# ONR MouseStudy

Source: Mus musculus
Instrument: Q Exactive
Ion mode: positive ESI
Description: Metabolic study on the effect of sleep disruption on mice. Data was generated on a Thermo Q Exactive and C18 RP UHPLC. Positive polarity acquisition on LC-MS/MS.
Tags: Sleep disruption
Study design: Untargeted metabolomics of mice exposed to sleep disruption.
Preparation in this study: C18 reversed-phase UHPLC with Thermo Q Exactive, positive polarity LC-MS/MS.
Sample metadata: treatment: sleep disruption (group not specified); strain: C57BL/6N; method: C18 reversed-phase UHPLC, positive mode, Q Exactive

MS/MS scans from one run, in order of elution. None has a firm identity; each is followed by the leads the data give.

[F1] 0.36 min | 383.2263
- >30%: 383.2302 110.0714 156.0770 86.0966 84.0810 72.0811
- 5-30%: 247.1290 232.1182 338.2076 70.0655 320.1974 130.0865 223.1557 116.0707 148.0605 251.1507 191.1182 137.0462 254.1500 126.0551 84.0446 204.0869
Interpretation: Ion C18H31N4O5+, likely [M+H]+ of C18H30N4O5; structure open. This scan alone may not settle the call.
Peak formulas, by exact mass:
- 70.0655 = C4H8N+
- 72.0811 = C4H10N+
- 84.0446 = C4H6NO+
- 84.0810 = C5H10N+
- 86.0966 = C5H12N+
- 110.0714 = C5H8N3+
- 116.0707 = C5H10NO2+
- 126.0551 = C6H8NO2+
- 130.0865 = C6H12NO2+
- 137.0462 = C5H5N4O+
- 148.0605 = C5H10NO4+
- 156.0770 = C6H10N3O2+
- 191.1182 = C11H15N2O+
- 204.0869 = C8H14NO5+
- 223.1557 = C11H19N4O+
- 232.1182 = C10H18NO5+
- 247.1290 = C10H19N2O5+
- 251.1507 = C12H19N4O2+
- 254.1500 = C12H20N3O3+
- 320.1974 = C17H26N3O3+
- 338.2076 = C17H28N3O4+
- 383.2302 = C18H31N4O5+ (precursor)

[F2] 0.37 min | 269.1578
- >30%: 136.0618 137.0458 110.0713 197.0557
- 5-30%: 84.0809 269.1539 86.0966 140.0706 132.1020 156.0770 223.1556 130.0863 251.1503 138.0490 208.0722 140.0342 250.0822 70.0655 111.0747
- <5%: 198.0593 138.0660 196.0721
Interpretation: By mass alone: 86.0966 C5H12N+, 84.0809 C5H10N+, 70.0655 C4H8N+. Possible markers: 86.0966 (leucine or isoleucine immonium), 84.0809 (lysine or pipecolate immonium).

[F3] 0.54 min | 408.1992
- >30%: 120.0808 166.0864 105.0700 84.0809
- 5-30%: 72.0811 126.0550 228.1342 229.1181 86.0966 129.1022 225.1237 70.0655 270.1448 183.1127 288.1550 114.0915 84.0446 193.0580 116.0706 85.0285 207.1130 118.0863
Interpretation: Losses from the precursor: C6H12O6 to 228.1342. By mass alone: 120.0808 C8H10N+, 118.0863 C5H12NO2+, 116.0706 C5H10NO2+, 105.0700 C8H9+, 86.0966 C5H12N+, 85.0285 C4H5O2+, 84.0809 C5H10N+, 84.0446 C4H6NO+, 72.0811 C4H10N+, 70.0655 C4H8N+. Possible markers: 120.0808 (phenylalanine immonium), 86.0966 (leucine or isoleucine immonium), 84.0809 (lysine or pipecolate immonium).
